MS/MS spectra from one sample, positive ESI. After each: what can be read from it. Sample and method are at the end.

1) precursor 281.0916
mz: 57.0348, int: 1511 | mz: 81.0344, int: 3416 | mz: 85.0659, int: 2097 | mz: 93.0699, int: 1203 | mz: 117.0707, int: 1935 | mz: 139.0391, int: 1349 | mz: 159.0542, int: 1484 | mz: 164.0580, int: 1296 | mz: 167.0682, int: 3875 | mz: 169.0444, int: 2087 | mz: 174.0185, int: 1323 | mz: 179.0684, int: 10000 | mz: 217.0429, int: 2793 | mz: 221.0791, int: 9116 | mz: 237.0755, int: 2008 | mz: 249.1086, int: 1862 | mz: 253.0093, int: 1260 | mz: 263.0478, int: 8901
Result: Small ions: 117.0707 C9H9+, 93.0699 C7H9+, 85.0659 C5H9O+, 81.0344 C5H5O+.

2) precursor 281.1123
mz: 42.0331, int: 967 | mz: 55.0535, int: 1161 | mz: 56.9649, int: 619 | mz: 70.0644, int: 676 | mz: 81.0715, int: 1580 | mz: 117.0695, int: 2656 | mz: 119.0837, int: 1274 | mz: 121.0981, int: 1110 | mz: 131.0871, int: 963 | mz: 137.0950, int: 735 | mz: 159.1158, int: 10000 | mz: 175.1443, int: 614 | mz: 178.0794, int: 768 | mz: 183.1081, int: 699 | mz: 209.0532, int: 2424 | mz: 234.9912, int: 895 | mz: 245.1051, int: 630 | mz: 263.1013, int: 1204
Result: Precursor loses H2O to 263.1013. Candidate ion formulas, none certain: C13H17N2O5+ (48% of fragment height). If right, neutral C13H16N2O5, [M+H]+. Assuming C13H17N2O5+: peaks explained: 263.1013 C13H15N2O4+, 159.1158 C12H15+, 137.0950 C9H13O+, 117.0695 C9H9+, 70.0644 C4H8N+, 55.0535 C4H7+, 42.0331 C2H4N+.

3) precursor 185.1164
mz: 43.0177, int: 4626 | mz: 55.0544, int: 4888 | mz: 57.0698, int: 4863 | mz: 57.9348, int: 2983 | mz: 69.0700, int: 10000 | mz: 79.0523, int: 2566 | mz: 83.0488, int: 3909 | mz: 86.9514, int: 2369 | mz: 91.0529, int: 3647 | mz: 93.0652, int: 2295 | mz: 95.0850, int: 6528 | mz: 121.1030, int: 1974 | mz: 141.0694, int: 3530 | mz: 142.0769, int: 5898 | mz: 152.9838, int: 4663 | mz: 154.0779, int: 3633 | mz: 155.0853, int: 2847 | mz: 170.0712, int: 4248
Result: Composition C10H17O3+; not identified further. Much of the strong signal is not assigned to this ion.

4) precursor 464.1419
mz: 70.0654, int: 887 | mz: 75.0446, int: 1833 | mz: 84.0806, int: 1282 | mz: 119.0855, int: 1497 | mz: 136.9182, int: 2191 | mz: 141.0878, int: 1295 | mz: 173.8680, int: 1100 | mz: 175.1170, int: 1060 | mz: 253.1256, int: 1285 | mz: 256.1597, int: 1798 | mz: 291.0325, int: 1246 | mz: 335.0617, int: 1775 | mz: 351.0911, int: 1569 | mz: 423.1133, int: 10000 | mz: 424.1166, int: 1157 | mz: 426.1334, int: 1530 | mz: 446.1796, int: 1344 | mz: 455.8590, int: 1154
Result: Small ions: 119.0855 C9H11+, 84.0806 C5H10N+, 75.0446 C3H7O2+, 70.0654 C4H8N+.

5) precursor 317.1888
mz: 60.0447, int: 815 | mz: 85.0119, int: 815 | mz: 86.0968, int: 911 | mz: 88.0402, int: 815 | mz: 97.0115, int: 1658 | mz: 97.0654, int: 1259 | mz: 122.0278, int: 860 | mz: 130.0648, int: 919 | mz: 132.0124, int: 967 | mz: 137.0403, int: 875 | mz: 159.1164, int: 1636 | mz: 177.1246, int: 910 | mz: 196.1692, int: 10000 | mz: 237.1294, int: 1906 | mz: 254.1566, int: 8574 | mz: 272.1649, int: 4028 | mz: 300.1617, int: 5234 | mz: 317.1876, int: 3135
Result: Likely formula C15H28N2O3S ([M+H]+, ion C15H29N2O3S+). Class: Carboxylic acids and derivatives.
Peaks:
60.0447: C2H6NO+
86.0968: C5H12N+
88.0402: C3H6NO2+
97.0115: C5H5S+
97.0654: C6H9O+
122.0278: C3H8NO2S+
130.0648: C9H8N+
159.1164: C12H15+
196.1692: C12H22NO+
237.1294: C14H21OS+ loss of CH8N2O2
254.1566: C14H24NOS+ loss of CH5NO2
300.1617: C15H26NO3S+ loss of NH3
317.1876: C15H29N2O3S+ (precursor)

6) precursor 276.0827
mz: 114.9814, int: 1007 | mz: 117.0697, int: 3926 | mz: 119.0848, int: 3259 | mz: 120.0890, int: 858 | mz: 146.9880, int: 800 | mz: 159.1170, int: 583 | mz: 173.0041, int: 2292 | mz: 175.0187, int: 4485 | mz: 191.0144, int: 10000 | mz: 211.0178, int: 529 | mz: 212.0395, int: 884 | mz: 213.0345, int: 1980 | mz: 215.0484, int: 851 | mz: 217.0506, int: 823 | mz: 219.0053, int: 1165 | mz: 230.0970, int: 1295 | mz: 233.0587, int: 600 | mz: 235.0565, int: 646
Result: Small ions: 117.0697 C9H9+.

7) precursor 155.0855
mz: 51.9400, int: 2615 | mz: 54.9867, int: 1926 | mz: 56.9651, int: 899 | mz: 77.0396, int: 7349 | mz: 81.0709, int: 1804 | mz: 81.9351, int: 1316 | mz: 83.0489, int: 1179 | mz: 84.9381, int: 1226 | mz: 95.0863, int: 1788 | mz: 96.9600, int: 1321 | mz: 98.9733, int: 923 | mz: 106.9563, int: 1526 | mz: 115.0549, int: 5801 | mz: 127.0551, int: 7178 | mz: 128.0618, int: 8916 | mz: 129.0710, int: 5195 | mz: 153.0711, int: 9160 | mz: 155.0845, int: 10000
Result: Composition C12H11+; not identified further.

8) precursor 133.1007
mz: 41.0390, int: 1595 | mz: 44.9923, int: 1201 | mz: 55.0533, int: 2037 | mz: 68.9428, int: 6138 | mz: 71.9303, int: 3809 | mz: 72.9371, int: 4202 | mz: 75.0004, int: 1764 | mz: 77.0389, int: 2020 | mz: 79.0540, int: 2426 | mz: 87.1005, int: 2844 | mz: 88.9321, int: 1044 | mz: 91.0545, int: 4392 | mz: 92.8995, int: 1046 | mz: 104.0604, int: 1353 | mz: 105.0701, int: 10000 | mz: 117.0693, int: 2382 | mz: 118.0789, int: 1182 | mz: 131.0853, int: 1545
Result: Composition C10H13+; not identified further.

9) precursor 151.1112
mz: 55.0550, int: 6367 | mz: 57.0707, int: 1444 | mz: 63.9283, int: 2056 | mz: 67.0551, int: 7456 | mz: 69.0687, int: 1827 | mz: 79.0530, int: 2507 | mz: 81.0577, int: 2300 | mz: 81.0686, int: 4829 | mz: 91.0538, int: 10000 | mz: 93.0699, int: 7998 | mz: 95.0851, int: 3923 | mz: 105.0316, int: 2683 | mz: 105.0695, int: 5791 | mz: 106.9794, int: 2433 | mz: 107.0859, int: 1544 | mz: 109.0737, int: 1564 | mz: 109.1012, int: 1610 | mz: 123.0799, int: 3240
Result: Likely formula C10H14O ([M+H]+, ion C10H15O+).
Peaks:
55.0550: C4H7+ loss of C6H8O
57.0707: C4H9+ loss of C6H6O
67.0551: C5H7+ loss of C5H8O
69.0687: C5H9+ loss of C5H6O
79.0530: C6H7+ loss of C4H8O
81.0686: C6H9+ loss of C4H6O
91.0538: C7H7+ loss of C3H8O
93.0699: C7H9+ loss of C3H6O
95.0851: C7H11+ loss of C3H4O
105.0695: C8H9+ loss of C2H6O
107.0859: C8H11+ loss of C2H4O
109.1012: C8H13+ loss of C2H2O
123.0799: C8H11O+ loss of C2H4

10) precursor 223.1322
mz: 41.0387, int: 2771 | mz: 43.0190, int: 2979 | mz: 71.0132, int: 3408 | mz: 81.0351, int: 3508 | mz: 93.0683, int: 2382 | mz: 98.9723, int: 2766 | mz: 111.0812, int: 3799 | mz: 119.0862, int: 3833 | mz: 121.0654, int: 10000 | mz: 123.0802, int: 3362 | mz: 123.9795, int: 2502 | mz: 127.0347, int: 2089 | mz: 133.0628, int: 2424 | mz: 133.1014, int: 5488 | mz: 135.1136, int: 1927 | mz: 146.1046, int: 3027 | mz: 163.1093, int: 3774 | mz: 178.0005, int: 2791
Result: Likely formula C13H18O3 ([M+H]+, ion C13H19O3+).
Peaks:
41.0387: C3H5+
43.0190: C2H3O+
71.0132: C3H3O2+
111.0812: C7H11O+
119.0862: C9H11+
121.0654: C8H9O+
123.0802: C8H11O+
133.1014: C10H13+ loss of C3H6O3

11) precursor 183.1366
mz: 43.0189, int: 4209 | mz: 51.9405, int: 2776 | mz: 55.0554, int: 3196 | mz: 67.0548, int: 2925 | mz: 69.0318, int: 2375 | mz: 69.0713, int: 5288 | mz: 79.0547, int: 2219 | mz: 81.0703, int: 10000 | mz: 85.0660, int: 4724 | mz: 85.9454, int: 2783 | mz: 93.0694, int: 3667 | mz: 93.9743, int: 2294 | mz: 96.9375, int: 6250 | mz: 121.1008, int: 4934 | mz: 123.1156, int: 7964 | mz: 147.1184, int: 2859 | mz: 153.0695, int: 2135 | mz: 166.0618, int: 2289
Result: Tentative composition C11H19O2+.
Peaks:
43.0189: C2H3O+
55.0554: C4H7+
67.0548: C5H7+
79.0547: C6H7+
81.0703: C6H9+
93.0694: C7H9+ loss of C4H10O2
121.1008: C9H13+ loss of C2H6O2
123.1156: C9H15+ loss of C2H4O2

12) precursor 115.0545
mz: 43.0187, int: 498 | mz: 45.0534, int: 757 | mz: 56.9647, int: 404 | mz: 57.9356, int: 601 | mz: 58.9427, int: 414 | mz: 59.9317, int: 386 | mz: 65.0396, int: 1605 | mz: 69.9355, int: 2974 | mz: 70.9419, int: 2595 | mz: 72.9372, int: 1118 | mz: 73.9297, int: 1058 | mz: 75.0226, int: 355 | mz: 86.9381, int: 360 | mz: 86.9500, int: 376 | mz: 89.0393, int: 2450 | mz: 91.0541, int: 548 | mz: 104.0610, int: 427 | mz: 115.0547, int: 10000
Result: Composition C9H7+; not identified further.

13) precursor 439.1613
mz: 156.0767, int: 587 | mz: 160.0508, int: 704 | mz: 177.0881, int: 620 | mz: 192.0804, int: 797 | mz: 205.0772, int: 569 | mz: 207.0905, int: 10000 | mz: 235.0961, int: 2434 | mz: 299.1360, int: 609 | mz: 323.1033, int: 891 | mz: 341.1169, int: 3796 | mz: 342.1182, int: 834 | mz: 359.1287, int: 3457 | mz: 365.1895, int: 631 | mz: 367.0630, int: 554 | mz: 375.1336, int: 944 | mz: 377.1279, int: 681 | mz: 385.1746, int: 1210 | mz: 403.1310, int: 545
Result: Tentative composition C22H24ClN6O2+.
Peaks:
156.0767: C6H10N3O2+
177.0881: C7H9N6+
192.0804: C14H10N+
341.1169: C18H18ClN4O+ loss of C4H6N2O
359.1287: C18H20ClN4O2+ loss of C4H4N2
377.1279: C20H18ClN6+ loss of C2H6O2
385.1746: C22H21N6O+ loss of H3ClO
Chance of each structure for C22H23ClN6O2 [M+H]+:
CCCC(O)c1nc(Cl)c(CO)n1Cc1ccc(-c2ccccc2-c2nn[nH]n2)cc1, p=0.20
CC(O)CCc1nc(Cl)c(CO)n1Cc1ccc(-c2ccccc2-c2nn[nH]n2)cc1, p=0.18
CCCCc1nc(Cl)c(C(O)O)n1Cc1ccc(-c2ccccc2-c2nn[nH]n2)cc1, p=0.08
none of these, p=0.54

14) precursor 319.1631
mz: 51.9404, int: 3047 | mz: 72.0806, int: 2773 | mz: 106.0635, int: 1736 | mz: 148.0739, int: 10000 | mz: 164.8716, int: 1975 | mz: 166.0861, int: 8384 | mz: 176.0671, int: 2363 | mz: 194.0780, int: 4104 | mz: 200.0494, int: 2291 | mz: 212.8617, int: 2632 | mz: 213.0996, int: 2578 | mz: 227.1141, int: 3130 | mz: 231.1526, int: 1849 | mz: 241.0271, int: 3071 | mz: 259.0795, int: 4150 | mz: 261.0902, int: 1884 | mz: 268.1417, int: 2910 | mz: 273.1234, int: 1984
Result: Small ions: 72.0806 C4H10N+.

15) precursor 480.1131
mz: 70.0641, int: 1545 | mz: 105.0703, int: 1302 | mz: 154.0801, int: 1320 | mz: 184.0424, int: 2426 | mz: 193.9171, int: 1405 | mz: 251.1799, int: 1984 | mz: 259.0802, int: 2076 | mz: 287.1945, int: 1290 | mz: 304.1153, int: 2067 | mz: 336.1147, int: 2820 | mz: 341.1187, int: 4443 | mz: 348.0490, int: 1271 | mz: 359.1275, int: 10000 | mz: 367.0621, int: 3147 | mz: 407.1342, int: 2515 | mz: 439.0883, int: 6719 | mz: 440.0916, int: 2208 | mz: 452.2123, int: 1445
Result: Small ions: 105.0703 C8H9+, 70.0641 C4H8N+.

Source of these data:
Organism or sample type: Homo sapiens
MS platform: 6545 Q-TOF LC/MS
Study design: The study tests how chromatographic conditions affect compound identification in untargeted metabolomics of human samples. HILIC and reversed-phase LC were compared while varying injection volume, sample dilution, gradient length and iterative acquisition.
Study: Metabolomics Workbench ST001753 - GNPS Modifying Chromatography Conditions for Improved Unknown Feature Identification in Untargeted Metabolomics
